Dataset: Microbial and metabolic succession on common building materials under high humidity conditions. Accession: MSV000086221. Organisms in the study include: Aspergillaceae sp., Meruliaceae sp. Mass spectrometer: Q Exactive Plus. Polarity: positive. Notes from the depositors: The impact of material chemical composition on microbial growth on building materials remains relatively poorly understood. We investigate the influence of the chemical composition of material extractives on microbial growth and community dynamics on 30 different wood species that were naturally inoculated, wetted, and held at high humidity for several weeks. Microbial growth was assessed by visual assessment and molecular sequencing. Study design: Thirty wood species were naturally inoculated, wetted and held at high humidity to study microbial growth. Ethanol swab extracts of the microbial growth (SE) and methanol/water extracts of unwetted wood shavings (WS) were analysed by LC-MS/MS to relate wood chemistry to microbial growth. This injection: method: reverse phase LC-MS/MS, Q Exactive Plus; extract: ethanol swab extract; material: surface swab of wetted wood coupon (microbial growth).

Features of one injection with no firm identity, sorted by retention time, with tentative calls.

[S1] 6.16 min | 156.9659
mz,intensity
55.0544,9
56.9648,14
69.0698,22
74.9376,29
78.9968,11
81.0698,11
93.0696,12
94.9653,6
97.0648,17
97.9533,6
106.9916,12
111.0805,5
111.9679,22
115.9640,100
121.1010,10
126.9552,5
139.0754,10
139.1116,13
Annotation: No formula scored well. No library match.

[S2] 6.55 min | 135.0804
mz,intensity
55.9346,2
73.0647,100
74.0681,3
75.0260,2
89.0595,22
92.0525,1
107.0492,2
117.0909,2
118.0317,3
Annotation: Ion formula C9H11O+; adduct and structure open.

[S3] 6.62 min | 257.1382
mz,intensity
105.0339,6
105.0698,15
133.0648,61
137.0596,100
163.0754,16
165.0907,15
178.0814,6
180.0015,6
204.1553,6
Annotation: [M+H]+ of C13H20O5; best candidate, uncertain: 2-[4-(3-Hydroxypropyl)-2-methoxyphenoxy]-1,3-propanediol, COc1cc(CCCO)ccc1OC(CO)CO. Likely class: Phenol ethers. (p = 0.64).
Structure candidates for C13H20O5 [M+H]+, most likely first: 2-[4-(3-Hydroxypropyl)-2-methoxyphenoxy]-1,3-propanediol, COc1cc(CCCO)ccc1OC(CO)CO 64%; none of these 36%
Peak formulas, by exact mass: m/z 105.0339 C7H5O+ loss of C6H16O4; m/z 105.0698 C8H9+ loss of C5H12O5; m/z 133.0648 C9H9O+ loss of C4H12O4; m/z 137.0596 C8H9O2+ loss of C5H12O3; m/z 163.0754 C10H11O2+ loss of C3H10O3; m/z 165.0907 C10H13O2+ loss of C3H8O3

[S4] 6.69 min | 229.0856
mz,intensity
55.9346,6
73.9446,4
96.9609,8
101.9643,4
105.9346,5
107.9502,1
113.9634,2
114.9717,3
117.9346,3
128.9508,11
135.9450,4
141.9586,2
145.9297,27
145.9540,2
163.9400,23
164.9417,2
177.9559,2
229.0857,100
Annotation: Likely inorganic or metal-containing ion. (p = 0.80)

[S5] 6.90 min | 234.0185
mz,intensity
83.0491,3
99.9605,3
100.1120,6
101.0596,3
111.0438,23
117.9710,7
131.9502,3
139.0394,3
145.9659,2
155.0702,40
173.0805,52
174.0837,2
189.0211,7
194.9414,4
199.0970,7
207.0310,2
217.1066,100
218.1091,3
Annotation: No formula scored well. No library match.

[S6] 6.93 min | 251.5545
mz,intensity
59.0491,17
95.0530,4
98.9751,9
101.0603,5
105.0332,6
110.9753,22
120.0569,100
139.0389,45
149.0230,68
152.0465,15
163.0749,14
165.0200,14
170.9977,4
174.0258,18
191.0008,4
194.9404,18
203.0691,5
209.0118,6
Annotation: No formula scored well. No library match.

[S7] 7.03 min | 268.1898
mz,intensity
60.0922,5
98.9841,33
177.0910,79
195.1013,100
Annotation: Ion formula C15H26NO3+; adduct and structure open. Much of the strong signal is not assigned to this ion.

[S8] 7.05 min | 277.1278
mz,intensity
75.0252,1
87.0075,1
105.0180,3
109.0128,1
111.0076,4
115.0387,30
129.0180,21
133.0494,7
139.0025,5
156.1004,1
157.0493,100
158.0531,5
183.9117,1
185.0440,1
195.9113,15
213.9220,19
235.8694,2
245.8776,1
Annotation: [M+H]+ of C12H20O7; best candidate, uncertain: Triethyl citrate, CCOC(=O)CC(O)(CC(=O)OCC)C(=O)OCC. Likely class: Carboxylic acids and derivatives. (p = 0.62).
Structure candidates for C12H20O7 [M+H]+, most likely first: Triethyl citrate, CCOC(=O)CC(O)(CC(=O)OCC)C(=O)OCC 62%; triethyl 1-hydroxypropane-1,2,3-tricarboxylate, CCOC(=O)CC(C(=O)OCC)C(O)C(=O)OCC 3%; 2,5-diethoxy-3-ethoxycarbonyl-5-oxopentanoic acid, CCOC(=O)CC(C(=O)OCC)C(OCC)C(=O)O 3%; none of these 32%
Peak formulas, by exact mass: m/z 111.0076 C5H3O3+ loss of C7H18O4; m/z 115.0387 C5H7O3+ loss of C7H14O4; m/z 129.0180 C5H5O4+ loss of C7H16O3; m/z 133.0494 C5H9O4+ loss of C7H12O3; m/z 157.0493 C7H9O4+ loss of C5H12O3

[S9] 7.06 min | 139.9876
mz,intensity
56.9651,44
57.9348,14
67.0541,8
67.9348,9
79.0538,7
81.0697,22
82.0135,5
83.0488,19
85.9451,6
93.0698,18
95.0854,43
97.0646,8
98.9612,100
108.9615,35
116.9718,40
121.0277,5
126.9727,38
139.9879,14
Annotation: No formula scored well. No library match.

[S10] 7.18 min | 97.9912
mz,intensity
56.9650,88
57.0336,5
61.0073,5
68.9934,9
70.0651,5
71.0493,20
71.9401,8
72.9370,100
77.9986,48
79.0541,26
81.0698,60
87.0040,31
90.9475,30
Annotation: No formula scored well. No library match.

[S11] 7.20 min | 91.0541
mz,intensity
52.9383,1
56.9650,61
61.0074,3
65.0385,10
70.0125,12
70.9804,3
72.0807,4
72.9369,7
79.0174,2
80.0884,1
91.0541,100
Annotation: Ion formula probably C7H7+.

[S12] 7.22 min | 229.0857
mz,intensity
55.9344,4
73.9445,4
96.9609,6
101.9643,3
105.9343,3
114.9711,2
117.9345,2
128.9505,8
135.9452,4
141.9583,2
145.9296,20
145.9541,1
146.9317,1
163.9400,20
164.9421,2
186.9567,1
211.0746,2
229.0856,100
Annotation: Likely inorganic or metal-containing ion. (p = 0.80)

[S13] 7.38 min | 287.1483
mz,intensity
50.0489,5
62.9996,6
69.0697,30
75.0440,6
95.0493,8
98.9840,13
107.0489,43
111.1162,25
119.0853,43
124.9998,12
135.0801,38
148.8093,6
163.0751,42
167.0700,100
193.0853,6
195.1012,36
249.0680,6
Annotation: C14H23O6+; most likely C14H22O6 as [M+H]+. No structure assigned. (p = 0.86).
Structure candidates for C14H22O6 [M+H]+, most likely first: COc1cc(CCCO)cc(OC)c1OC(CO)CO 12%; none of these 88%
Peak formulas, by exact mass: m/z 69.0697 C5H9+; m/z 75.0440 C3H7O2+; m/z 95.0493 C6H7O+ loss of C8H16O5; m/z 107.0489 C7H7O+ loss of C7H16O5; m/z 111.1162 C8H15+ loss of C6H8O6; m/z 119.0853 C9H11+ loss of C5H12O6; m/z 135.0801 C9H11O+ loss of C5H12O5; m/z 167.0700 C9H11O3+ loss of C5H12O3; m/z 193.0853 C11H13O3+ loss of C3H10O3; m/z 195.1012 C11H15O3+ loss of C3H8O3

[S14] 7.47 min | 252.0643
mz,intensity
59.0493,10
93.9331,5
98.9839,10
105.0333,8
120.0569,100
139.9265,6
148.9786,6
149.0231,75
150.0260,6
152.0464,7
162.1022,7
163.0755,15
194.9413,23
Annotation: Low-mass fragments fit 59.0493 C3H7O+. No formula scored well. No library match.

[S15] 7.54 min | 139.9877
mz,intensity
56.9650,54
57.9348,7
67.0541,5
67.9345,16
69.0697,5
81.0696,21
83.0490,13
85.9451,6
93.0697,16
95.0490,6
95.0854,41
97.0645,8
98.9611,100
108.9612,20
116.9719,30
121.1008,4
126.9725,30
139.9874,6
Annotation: No formula scored well. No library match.

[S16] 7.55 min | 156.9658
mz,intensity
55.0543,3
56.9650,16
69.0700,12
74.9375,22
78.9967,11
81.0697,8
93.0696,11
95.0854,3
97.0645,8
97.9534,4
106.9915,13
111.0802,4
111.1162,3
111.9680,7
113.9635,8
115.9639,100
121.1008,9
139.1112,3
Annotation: No formula scored well. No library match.

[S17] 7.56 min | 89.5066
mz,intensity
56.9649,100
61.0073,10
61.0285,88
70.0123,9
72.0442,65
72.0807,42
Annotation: No formula scored well. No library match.

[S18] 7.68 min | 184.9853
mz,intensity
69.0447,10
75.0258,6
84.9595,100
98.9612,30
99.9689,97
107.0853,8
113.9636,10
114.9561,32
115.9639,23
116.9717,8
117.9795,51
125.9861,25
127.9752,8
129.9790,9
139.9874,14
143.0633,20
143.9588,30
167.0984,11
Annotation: Likely inorganic or metal-containing ion. (p = 0.80)

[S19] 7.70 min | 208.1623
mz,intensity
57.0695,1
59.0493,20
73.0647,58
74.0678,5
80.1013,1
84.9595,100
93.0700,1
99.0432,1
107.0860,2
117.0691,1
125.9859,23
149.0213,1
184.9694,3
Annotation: Ion formula C10H23O4+; adduct and structure open. What was isolated is the M+1 isotope of that ion.

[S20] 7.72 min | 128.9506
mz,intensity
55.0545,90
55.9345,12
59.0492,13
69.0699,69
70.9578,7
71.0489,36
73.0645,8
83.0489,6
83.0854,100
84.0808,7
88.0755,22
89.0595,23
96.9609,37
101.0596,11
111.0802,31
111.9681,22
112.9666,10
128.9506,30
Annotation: No formula scored well. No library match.

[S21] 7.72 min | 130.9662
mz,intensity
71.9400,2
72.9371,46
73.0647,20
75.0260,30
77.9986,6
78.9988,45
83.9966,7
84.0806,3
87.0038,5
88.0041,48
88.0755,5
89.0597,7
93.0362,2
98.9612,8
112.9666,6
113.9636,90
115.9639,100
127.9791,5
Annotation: Reads as iron adduct ion (FeC2H5NO2+). (p = 0.97)

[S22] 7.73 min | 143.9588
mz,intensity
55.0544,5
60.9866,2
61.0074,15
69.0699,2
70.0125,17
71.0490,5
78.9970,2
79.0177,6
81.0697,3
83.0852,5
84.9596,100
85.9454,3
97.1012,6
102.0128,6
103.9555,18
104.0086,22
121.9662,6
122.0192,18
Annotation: No formula scored well. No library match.

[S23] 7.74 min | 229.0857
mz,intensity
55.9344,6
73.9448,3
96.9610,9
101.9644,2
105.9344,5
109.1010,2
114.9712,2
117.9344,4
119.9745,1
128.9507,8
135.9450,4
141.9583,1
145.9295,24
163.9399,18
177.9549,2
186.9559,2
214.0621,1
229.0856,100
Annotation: Likely inorganic or metal-containing ion. (p = 0.80)

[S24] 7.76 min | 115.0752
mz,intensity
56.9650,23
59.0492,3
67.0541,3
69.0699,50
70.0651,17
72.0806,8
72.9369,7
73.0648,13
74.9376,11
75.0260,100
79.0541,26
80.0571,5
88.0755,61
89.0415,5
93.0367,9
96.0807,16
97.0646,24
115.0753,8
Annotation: Precursor loses H2O to 97.0646, 2 H2O to 79.0541, C2H2O to 73.0648, CH2O2 to 69.0699. Low-mass fragments fit 97.0646 C6H9O+, 73.0648 C4H9O+, 70.0651 C4H8N+, 69.0699 C5H9+. No formula scored well. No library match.

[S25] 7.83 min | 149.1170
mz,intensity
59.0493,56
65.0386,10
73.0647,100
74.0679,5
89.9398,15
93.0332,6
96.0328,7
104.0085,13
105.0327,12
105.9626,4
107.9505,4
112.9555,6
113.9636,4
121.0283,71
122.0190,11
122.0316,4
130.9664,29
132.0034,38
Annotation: C7H17O3+; most likely C7H16O3 as [M+H]+. No structure assigned.
